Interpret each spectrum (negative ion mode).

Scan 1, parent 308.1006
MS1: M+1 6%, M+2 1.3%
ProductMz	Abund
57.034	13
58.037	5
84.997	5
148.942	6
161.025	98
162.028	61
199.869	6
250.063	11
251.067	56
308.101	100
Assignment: Likely formula C19H16O4 ([M-H]-, ion C19H15O4-). What was isolated is the M+1 isotope of that ion. RT 3.8 min.

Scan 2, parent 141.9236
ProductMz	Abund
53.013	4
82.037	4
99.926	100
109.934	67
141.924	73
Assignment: Likely inorganic or metal-containing ion. A better scan would help confirm this. RT 3.9 min.

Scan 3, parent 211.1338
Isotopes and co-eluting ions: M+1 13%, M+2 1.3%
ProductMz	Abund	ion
51.965	1
104.076	2
128.968	2
137.927	2
154.064	8	C8H10O3-•
167.144	16	C11H19O- loss of CO2
187.024	2
211.134	100	C12H19O3- precursor
Assignment: Likely formula C12H20O3 ([M-H]-, ion C12H19O3-). RT 4.0 min.

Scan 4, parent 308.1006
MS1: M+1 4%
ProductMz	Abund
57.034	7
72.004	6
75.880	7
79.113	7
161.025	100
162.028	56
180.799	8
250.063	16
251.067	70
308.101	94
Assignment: Ion formula C19H15O4-; adduct and structure open. What was isolated is the M+1 isotope of that ion. RT 4.0 min.

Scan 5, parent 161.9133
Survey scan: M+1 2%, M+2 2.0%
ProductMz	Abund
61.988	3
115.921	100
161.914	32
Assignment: Likely inorganic or metal-containing ion. RT 4.0 min.

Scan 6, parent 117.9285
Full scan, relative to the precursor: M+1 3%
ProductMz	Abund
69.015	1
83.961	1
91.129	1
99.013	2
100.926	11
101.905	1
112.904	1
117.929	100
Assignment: Likely inorganic or metal-containing ion. RT 4.1 min.

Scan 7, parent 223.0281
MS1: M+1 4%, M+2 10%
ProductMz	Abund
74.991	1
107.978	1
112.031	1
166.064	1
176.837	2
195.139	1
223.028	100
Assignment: Ion formula probably C7H11O6S-. A better scan would help confirm this. RT 4.1 min.

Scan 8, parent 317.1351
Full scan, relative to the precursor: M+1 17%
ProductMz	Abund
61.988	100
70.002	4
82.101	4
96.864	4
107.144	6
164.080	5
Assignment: Ion formula probably C13H21N2O7-. A better scan would help confirm this. RT 4.1 min.

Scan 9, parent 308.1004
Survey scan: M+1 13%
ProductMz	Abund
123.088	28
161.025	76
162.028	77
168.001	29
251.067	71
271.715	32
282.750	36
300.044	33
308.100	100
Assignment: Ion formula C19H15O4-; adduct and structure open. What was isolated is the M+1 isotope of that ion. RT 4.2 min.

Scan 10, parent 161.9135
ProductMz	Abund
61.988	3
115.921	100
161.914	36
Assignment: Likely inorganic or metal-containing ion. RT 4.3 min.

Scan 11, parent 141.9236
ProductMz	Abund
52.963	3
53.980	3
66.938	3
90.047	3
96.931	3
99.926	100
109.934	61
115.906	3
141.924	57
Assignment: Likely inorganic or metal-containing ion. A better scan would help confirm this. RT 4.3 min.

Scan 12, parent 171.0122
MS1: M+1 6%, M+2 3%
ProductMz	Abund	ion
79.957	4
107.050	4	C7H7O- loss of O2S
157.048	1
171.012	100	C7H7O3S- precursor
Assignment: Tentatively p-Toluenesulfonic acid, Cc1ccc(S(=O)(=O)O)cc1 or a related isomer (C7H8O3S, [M-H]-). RT 4.5 min.
Structure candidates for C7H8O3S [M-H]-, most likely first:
48% p-Toluenesulfonic acid, Cc1ccc(S(=O)(=O)O)cc1
17% 2-Methylbenzenesulfonic acid, Cc1ccccc1S(=O)(=O)O
7% cyclohexa-2,4-dien-1-ylidenemethanesulfonic acid, O=S(=O)(O)C=C1C=CC=CC1
28% other

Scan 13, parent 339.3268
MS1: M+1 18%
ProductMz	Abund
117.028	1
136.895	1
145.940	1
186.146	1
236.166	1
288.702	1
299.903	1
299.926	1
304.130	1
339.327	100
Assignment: Ion formula probably C22H43O2-. RT 4.6 min.

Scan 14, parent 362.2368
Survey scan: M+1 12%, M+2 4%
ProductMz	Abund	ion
79.957	2
80.965	1	HO3S-
106.981	2	C2H3O3S-
124.007	1	C2H6NO3S-
362.237	100	C18H36NO4S- precursor
Assignment: Likely Tau-C16:0, CCCCCCCCCCCCCCCC(=O)NCCS(=O)(=O)O or a close isomer (C18H37NO4S, [M-H]-). Likely class: Fatty Acyls. RT 4.7 min.
Structure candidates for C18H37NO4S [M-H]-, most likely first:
81% Tau-C16:0, CCCCCCCCCCCCCCCC(=O)NCCS(=O)(=O)O
19% other

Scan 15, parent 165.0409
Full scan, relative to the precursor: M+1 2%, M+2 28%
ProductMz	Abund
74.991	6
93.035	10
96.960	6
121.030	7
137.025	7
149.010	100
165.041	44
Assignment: Ranked ion formulas (unconfirmed): C6H13OS2- (42% of fragment height). RT 4.7 min.

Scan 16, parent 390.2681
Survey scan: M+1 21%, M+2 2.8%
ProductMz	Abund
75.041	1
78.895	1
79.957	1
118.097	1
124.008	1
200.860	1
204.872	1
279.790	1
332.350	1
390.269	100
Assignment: Likely Tau-C18:0, CCCCCCCCCCCCCCCCCC(=O)NCCS(=O)(=O)O or a close isomer (C20H41NO4S, [M-H]-). RT 4.8 min.

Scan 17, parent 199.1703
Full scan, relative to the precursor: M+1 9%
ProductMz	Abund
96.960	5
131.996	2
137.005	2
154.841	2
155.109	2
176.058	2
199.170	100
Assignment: Ion formula probably C12H23O2-. RT 4.8 min.

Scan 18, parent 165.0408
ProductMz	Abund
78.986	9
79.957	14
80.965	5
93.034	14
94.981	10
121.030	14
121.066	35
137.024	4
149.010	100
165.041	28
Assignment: Unknown. The spectrum may be mixed. RT 4.9 min.

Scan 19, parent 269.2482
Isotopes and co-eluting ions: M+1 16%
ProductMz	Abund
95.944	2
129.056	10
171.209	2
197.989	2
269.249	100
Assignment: Ion formula probably C17H33O2-. RT 5.0 min.

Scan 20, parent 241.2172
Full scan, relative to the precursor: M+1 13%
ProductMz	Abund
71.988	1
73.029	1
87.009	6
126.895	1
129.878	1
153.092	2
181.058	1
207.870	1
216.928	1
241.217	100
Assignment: Likely formula C15H30O2 ([M-H]-, ion C15H29O2-). RT 5.0 min.

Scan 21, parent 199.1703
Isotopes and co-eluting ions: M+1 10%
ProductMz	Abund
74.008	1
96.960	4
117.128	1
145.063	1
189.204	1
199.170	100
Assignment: Ion formula C12H23O2-; adduct and structure open. RT 5.1 min.

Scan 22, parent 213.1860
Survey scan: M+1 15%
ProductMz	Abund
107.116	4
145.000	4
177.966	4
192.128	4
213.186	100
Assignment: Ion formula probably C13H25O2-. RT 5.1 min.

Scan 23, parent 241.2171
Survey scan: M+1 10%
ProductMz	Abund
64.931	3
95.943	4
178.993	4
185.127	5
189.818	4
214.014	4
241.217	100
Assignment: Ion formula probably C15H29O2-. RT 5.1 min.

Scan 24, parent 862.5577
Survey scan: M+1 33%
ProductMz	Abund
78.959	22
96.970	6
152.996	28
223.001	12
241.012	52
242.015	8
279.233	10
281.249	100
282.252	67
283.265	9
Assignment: Probably PI 36:2, C45H83O13P, as [M-H]-. What was isolated is the M+1 isotope of that ion. RT 5.4 min.

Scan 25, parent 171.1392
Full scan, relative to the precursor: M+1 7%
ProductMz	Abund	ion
89.024	1
111.082	2	C7H11O- loss of C3H8O
127.077	2	C7H11O2- loss of C3H8
127.113	1	C8H15O- loss of C2H4O
153.092	2
171.139	100	C10H19O2- precursor
Assignment: Likely formula C10H20O2 ([M-H]-, ion C10H19O2-). RT 5.5 min.

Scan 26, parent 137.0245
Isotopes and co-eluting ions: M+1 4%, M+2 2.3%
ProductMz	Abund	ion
79.957	4
93.035	100	C6H5O- loss of CO2
137.025	87	C7H5O3- precursor
Assignment: Likely formula C7H6O3 ([M-H]-, ion C7H5O3-). Likely class: Benzene and substituted derivatives. RT 5.5 min.
Structure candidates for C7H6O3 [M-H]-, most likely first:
30% Salicylic acid, O=C(O)c1ccccc1O
7% 4-Hydroxybenzoic acid, O=C(O)c1ccc(O)cc1
4% 3,4-Dihydroxybenzaldehyde, O=Cc1ccc(O)c(O)c1
59% other

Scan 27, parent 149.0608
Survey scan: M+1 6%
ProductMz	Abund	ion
105.071	92	C8H9- loss of CO2
149.061	100	C9H9O2- precursor
Assignment: Likely formula C9H10O2 ([M-H]-, ion C9H9O2-). A better scan would help confirm this. RT 5.6 min.
Structure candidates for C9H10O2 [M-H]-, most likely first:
11% 2,4-dimethylbenzoic acid, Cc1ccc(C(=O)O)c(C)c1
8% Hydratropic acid, CC(C(=O)O)c1ccccc1
4% 3,4-Dimethylbenzoic acid, Cc1ccc(C(=O)O)cc1C
3% 2,5-dimethylbenzoic acid, Cc1ccc(C)c(C(=O)O)c1
74% other

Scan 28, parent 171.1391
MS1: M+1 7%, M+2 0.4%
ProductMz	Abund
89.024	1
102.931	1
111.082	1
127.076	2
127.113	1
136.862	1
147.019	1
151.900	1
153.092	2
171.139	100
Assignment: Ion formula probably C10H19O2-. RT 5.6 min.

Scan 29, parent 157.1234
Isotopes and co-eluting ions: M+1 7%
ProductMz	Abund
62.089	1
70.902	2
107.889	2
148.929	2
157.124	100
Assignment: Ion formula C9H17O2-; adduct and structure open. RT 5.8 min.

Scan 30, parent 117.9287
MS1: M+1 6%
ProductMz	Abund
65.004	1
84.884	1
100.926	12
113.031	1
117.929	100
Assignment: Likely inorganic or metal-containing ion. RT 5.9 min.

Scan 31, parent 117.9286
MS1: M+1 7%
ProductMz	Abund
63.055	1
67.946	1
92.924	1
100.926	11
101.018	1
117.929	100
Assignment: Likely inorganic or metal-containing ion. RT 6.0 min.

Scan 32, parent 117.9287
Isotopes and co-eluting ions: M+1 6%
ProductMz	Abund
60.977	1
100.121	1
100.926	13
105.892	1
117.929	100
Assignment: Likely inorganic or metal-containing ion. RT 6.2 min.

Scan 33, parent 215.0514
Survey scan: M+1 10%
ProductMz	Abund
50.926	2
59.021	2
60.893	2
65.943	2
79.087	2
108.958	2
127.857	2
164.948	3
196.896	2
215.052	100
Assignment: Likely inorganic or metal-containing ion. A better scan would help confirm this. RT 6.3 min.

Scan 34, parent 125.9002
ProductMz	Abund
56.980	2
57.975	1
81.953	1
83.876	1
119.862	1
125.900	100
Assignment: Likely inorganic or metal-containing ion. The spectrum may be mixed. RT 6.4 min.

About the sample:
Source: Mus musculus
MS platform: Thermo Exactive Plus Orbitrap
Method: HILIC, negative mode
Material: bone marrow-derived macrophages
Treatment: cystine starvation
Genotype: wild type
Time: 9 h
Sample: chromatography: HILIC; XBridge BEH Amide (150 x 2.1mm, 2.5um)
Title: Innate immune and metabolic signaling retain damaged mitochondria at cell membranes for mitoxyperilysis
